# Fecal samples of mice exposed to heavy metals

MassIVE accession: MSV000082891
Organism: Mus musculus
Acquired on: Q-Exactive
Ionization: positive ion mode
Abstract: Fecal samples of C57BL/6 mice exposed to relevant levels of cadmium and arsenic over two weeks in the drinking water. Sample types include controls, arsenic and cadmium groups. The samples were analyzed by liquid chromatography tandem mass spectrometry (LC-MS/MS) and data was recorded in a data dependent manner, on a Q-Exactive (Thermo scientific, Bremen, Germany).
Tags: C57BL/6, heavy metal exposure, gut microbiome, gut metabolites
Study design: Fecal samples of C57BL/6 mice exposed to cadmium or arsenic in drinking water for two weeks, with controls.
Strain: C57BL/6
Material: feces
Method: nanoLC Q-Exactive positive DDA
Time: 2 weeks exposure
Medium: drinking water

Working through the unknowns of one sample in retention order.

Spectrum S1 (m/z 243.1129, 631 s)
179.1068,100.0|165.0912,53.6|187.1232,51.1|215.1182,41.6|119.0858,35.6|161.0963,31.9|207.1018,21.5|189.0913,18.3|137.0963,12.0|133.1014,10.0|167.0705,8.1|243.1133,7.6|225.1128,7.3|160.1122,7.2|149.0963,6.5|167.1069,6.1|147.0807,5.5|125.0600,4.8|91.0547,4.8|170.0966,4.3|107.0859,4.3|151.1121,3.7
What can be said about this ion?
Ion formula probably C14H15N2O2+. Another ion of the same compound would help confirm this.
Peak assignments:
91.0547 = C7H7+
107.0859 = C8H11+
119.0858 = C9H11+
125.0600 = C7H9O2+
133.1014 = C10H13+
147.0807 = C10H11O+ (C4H4N2O lost)
149.0963 = C10H13O+ (C4H2N2O lost)
160.1122 = C11H14N+ (C3HNO2 lost)
161.0963 = C11H13O+ (C3H2N2O lost)
165.0912 = C10H13O2+ (C4H2N2 lost)
170.0966 = C12H12N+ (C2H3NO2 lost)
187.1232 = C12H15N2+ (C2O2 lost)
189.0913 = C12H13O2+ (C2H2N2 lost)
215.1182 = C13H15N2O+ (CO lost)
243.1133 = C14H15N2O2+ (precursor)

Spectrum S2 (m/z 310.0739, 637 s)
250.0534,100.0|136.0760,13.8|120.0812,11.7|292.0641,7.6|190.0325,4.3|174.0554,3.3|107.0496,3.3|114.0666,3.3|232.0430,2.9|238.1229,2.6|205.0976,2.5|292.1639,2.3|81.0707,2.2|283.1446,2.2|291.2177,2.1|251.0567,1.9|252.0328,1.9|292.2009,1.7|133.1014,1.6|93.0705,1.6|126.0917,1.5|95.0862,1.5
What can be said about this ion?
Neutral losses: C2H4O2 to 250.0534. By mass alone: 120.0812 C8H10N+. Tentative formulas, best first: C14H16NO5S+ (73% of fragment height).

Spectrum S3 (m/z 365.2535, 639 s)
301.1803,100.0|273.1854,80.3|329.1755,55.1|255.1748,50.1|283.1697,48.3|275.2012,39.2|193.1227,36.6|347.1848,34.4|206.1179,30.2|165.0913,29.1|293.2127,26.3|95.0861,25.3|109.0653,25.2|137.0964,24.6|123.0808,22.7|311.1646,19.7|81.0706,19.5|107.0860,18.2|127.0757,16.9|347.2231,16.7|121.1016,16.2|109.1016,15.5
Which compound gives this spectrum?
By mass alone: 121.1016 C9H13+, 109.1016 C8H13+, 109.0653 C7H9O+, 107.0860 C8H11+, 95.0861 C7H11+, 81.0706 C6H9+.

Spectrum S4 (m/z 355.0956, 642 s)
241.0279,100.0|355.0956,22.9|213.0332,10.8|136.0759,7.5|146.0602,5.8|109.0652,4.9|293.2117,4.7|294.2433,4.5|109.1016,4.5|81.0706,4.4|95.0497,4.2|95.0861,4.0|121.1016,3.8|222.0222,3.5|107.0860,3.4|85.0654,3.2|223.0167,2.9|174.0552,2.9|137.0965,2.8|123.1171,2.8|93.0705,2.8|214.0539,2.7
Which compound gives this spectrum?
Tentative formulas, best first: C15H19N2O6S+ (88% of fragment height); C18H16ClN4O2+ (84% of fragment height).

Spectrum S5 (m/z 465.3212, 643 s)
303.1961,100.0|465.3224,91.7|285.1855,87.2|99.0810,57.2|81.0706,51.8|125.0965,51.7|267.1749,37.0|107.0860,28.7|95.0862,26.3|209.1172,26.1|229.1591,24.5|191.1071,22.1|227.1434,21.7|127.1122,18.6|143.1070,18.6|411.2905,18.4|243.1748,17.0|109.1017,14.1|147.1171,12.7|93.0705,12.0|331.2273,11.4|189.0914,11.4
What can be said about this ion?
[M+H]+ of C27H44O6; a weak lead is Ecdysone, CC(C(O)CCC(C)(C)O)C1CCC2(O)C3=CC(=O)C4CC(O)C(O)CC4(C)C3CCC12C or something close to it. Class: Steroids and steroid derivatives.
Ranked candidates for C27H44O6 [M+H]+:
CC(C)(O)CCC(O)C(C)(O)C1CCC2C3=CC(=O)C4CC(O)C(O)CC4(C)C3CCC21C: 0.14
Ecdysone, CC(C(O)CCC(C)(C)O)C1CCC2(O)C3=CC(=O)C4CC(O)C(O)CC4(C)C3CCC12C: 0.05
2-Deoxy-20-hydroxyecdysone, CC(C)(O)CCC(O)C(C)(O)C1CCC2(O)C3=CC(=O)C4CC(O)CCC4(C)C3CCC12C: 0.03
something else: 0.78
Peak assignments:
81.0706 = C6H9+
93.0705 = C7H9+
95.0862 = C7H11+
99.0810 = C6H11O+
107.0860 = C8H11+
109.1017 = C8H13+
125.0965 = C8H13O+
127.1122 = C8H15O+
143.1070 = C8H15O2+
147.1171 = C11H15+
189.0914 = C12H13O2+
191.1071 = C12H15O2+
209.1172 = C12H17O3+
227.1434 = C16H19O+
229.1591 = C16H21O+
243.1748 = C17H23O+
303.1961 = C19H27O3+
331.2273 = C21H31O3+
411.2905 = C27H39O3+ (3 H2O lost)
465.3224 = C27H45O6+ (precursor)

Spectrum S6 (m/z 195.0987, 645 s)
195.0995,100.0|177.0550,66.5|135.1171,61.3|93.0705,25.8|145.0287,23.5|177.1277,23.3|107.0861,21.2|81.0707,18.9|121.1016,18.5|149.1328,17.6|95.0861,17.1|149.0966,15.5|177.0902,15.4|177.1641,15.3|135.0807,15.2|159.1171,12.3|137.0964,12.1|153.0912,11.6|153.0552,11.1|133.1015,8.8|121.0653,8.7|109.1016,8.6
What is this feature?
Ion formula probably C9H16NaO3+. Another ion of the same compound would help confirm this.

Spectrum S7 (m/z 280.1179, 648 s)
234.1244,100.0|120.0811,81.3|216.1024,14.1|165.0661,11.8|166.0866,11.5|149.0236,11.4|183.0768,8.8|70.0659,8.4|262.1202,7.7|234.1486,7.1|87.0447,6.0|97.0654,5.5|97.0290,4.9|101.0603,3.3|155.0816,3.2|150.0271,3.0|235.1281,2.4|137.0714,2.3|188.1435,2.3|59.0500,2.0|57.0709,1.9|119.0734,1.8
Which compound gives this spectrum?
Ion C14H18NO5+, likely [M+H]+ of C14H17NO5; structure open. Class: Carboxylic acids and derivatives. A better scan would help confirm this.
Peak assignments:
70.0659 = C4H8N+
87.0447 = C4H7O2+
97.0290 = C5H5O2+
97.0654 = C6H9O+
120.0811 = C8H10N+
149.0236 = C8H5O3+
166.0866 = C9H12NO2+
216.1024 = C13H14NO2+ (CH2O2 + H2O lost)

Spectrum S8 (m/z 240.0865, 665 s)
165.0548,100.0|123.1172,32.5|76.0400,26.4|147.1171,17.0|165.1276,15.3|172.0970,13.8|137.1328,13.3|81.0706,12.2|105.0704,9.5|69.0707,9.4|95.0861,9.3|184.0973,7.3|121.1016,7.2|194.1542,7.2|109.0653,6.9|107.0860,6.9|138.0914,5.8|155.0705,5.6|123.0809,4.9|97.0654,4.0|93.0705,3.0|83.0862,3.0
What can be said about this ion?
Ion formula probably C11H14NO5+.
Ranked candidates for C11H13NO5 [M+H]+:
COc1cc(OC)cc(C(=O)NCC(=O)O)c1: 0.09
COc1ccc(C(=O)NCC(=O)O)cc1OC: 0.08
something else: 0.83
Peak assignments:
69.0707 = C5H9+
76.0400 = C2H6NO2+
81.0706 = C6H9+
95.0861 = C7H11+
105.0704 = C8H9+
107.0860 = C8H11+
109.0653 = C7H9O+
121.1016 = C9H13+
123.0809 = C8H11O+
138.0914 = C8H12NO+
155.0705 = C8H11O3+ (C3H3NO2 lost)
165.0548 = C9H9O3+ (C2H5NO2 lost)
184.0973 = C9H14NO3+ (C2O2 lost)
